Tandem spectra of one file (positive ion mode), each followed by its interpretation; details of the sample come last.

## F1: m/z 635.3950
- Low: 107.072 [C4H11O3+]; 131.073; 175.098; 221.141 [C10H21O5+]; 305.138; 319.149; 325.206; 338.114; 367.209; 635.387 [C28H59O15+ precursor]
- Mid: 123.043 [C7H7O2+]; 134.091; 177.114 [C8H17O4+]; 291.124 [C16H19O5+]; 293.137 [C16H21O5+]; 301.137; 307.157 [C17H23O5+]; 319.112; 321.135 [C17H21O6+]; 321.173 [C18H25O5+]; 322.137; 323.150 [C17H23O6+]; 337.109; 351.182; 353.194; 365.144
- High: 89.062 [C4H9O2+]; 133.088 [C6H13O3+]
ID: Likely HO-PEG14-OH, OCCOCCOCCOCCOCCOCCOCCOCCOCCOCCOCCOCCOCCOCCO (C28H58O15, [M+H]+). Class: Organooxygen compounds. Confidence 0.79. Retention 3.5 min.
Candidates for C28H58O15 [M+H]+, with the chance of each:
- HO-PEG14-OH, OCCOCCOCCOCCOCCOCCOCCOCCOCCOCCOCCOCCOCCOCCO: 0.79
- other: 0.21

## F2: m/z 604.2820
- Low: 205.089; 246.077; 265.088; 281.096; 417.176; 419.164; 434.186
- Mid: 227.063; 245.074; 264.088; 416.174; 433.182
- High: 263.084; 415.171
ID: Likely formula C30H39N5O7 ([M+Na]+, ion C30H39N5NaO7+). Another ion of the same compound would help confirm this. Confidence 0.73. Retention 3.5 min.

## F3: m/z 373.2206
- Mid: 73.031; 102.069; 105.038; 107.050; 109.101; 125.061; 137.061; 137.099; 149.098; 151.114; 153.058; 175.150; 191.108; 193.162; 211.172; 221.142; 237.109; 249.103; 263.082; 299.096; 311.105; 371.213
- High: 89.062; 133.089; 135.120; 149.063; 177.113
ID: Ion formula C19H33O7+; adduct and structure open. A better scan would help confirm this. Some main peaks are unassigned, so the spectrum may be mixed. Retention 3.6 min.

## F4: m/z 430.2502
- Low: 81.071; 84.082; 99.046; 102.093 [C5H12NO+]; 124.122; 144.066; 160.072; 176.095; 298.209; 301.139; 319.110
- Mid: 115.041 [C5H7O3+]; 123.119 [C9H15+]; 217.129; 242.141 [C12H20NO4+]; 430.249 [C21H36NO8+ precursor]
- High: 159.067 [C7H11O4+]; 216.126 [C10H18NO4+]
ID: Likely COC(=O)CCC(=O)OCCN1C(C)(C)CC(OC(=O)CCC(=O)OC)CC1(C)C (C21H35NO8, [M+H]+). Class: Carboxylic acids and derivatives. Confidence 0.78. Retention 3.4 min.
Candidates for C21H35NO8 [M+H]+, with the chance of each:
- COC(=O)CCC(=O)OCCN1C(C)(C)CC(OC(=O)CCC(=O)OC)CC1(C)C: 0.78
- other: 0.22

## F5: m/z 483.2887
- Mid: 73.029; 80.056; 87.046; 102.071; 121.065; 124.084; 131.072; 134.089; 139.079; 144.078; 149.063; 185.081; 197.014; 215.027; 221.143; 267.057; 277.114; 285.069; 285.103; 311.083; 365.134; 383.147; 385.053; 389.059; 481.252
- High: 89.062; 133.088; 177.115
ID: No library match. No formula scored well. Fragments with one fitting formula: 89.062 C4H9O2+, 87.046 C4H7O2+, 73.029 C3H5O2+. Often a marker: 89.062 (polyethylene glycol unit); isomers are possible. Retention 3.9 min.

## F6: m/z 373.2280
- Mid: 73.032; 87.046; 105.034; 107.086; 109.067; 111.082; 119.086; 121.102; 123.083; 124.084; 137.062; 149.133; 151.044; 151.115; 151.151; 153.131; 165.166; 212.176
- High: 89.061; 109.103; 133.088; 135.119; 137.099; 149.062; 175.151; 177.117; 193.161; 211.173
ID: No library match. No formula scored well. Losses from the precursor: C6H10O5 to 211.173. Fragments with one fitting formula: 149.133 C11H17+, 135.119 C10H15+, 121.102 C9H13+, 111.082 C7H11O+, 109.103 C8H13+, 109.067 C7H9O+, 107.086 C8H11+, 89.061 C4H9O2+, 87.046 C4H7O2+. Often a marker: 89.061 (polyethylene glycol unit); isomers are possible. Retention 3.6 min.

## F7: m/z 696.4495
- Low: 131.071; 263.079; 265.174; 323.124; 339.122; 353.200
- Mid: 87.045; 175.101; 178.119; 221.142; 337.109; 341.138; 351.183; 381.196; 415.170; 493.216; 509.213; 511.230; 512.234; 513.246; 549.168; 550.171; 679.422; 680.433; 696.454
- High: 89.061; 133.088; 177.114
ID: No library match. Tentative formulas, best first: C34H66NO13+ (84% of fragment height). Losses from the precursor: NH3 to 679.422. Fragments with one fitting formula: 89.061 C4H9O2+, 87.045 C4H7O2+. Often a marker: 89.061 (polyethylene glycol unit); isomers are possible. Retention 3.6 min.

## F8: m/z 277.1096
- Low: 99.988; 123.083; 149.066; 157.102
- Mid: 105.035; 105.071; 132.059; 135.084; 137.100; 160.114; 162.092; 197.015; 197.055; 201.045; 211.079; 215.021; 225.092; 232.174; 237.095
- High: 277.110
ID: Best ion formula, uncertain: C15H17O5+. A better scan would help confirm this. Retention 3.9 min.

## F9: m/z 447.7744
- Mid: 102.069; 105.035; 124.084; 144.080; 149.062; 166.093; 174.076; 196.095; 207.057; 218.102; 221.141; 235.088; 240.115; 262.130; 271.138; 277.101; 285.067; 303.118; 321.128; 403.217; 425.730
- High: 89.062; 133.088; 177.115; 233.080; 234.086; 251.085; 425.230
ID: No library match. No formula scored well. Fragments with one fitting formula: 89.062 C4H9O2+. Often a marker: 89.062 (polyethylene glycol unit); isomers are possible. Retention 3.8 min.

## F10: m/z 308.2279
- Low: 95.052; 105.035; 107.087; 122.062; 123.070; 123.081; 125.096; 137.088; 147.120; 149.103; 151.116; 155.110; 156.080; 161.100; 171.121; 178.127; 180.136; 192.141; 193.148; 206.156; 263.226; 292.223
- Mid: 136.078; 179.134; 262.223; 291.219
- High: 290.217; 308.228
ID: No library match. No formula scored well. Losses from the precursor: H2O to 290.217, CH2O2 to 262.223. Retention 4.2 min.

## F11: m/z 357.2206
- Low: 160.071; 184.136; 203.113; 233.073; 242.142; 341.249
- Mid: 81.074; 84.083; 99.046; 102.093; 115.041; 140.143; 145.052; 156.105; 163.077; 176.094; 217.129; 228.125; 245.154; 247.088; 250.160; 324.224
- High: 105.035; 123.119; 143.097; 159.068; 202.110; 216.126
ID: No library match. No formula scored well. Fragments with one fitting formula: 140.143 C9H18N+, 123.119 C9H15+, 84.083 C5H10N+. Retention 3.5 min.

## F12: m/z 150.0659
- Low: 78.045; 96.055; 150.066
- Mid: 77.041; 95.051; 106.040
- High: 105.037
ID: Likely formula C7H7N3O ([M+H]+, ion C7H8N3O+). Some main peaks are unassigned, so the spectrum may be mixed. Retention 3.7 min.

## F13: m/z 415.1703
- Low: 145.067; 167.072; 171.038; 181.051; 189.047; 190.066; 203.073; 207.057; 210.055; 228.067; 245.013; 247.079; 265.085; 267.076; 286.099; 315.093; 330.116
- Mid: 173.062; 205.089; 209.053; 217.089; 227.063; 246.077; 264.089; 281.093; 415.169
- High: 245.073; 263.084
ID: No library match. Tentative formulas, best first: C22H27N2O4S+ (97% of fragment height). Retention 3.5 min.

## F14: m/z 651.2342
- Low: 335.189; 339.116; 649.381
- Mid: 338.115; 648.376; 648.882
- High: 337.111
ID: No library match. Tentative formulas, best first: C31H39O15+ (69% of fragment height). Retention 4.1 min.

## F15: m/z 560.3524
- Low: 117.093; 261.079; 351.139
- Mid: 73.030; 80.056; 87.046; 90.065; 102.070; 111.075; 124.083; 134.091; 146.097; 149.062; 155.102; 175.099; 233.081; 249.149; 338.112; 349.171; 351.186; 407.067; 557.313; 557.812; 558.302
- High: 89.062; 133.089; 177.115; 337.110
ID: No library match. No formula scored well. Fragments with one fitting formula: 87.046 C4H7O2+, 73.030 C3H5O2+. Retention 4.0 min.

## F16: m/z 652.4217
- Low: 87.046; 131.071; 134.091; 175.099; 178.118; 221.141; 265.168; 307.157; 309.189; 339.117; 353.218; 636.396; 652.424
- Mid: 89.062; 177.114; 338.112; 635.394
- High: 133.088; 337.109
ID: Best ion formula, uncertain: C32H62NO12+. This spectrum alone may not be enough to confirm it. Retention 3.5 min.

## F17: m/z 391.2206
- Low: 139.076 [C8H11O2+]
- Mid: 83.087 [C6H11+]; 93.071 [C7H9+]; 95.050 [C6H7O+]; 105.036; 107.089; 111.082 [C7H11O+]; 121.066 [C8H9O+]; 125.098 [C8H13O+]; 131.087 [C10H11+]; 143.108 [C8H15O2+]; 157.089; 165.094; 175.099; 179.005 [C5H4N2NaO4+]; 189.118; 197.016 [C5H6N2NaO5+]; 203.131; 213.117; 215.026; 217.149; 231.126 [C11H19O5+]; 267.064; 355.219; 373.229; 389.200; 389.248
- High: 391.217 [C19H32N2NaO5+ precursor]
ID: Best ion formula, uncertain: C19H32N2NaO5+. Another ion of the same compound would help confirm this. Confidence 0.82. Retention 4.4 min.

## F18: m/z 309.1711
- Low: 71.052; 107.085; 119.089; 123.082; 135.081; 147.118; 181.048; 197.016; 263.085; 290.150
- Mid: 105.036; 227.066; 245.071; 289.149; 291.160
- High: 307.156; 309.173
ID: Best ion formula, uncertain: C15H26NaO5+. A better scan would help confirm this. Some main peaks are unassigned, so the spectrum may be mixed. Retention 3.6 min.

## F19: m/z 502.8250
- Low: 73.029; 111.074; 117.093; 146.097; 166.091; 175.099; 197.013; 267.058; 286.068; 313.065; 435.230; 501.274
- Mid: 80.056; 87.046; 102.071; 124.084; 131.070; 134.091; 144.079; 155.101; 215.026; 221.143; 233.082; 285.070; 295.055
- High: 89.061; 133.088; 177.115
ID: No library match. No formula scored well. Fragments with one fitting formula: 89.061 C4H9O2+, 87.046 C4H7O2+. Often a marker: 89.061 (polyethylene glycol unit); isomers are possible. Retention 3.9 min.

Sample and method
Source: Homo sapiens
Acquired on: maXis
Preparation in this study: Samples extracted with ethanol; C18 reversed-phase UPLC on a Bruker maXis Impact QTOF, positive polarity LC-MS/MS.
Sample metadata: clinical group: healthy late preterm infant; material: oral cavity swab; method: C18 RP-UPLC maXis Impact positive mode
Keywords: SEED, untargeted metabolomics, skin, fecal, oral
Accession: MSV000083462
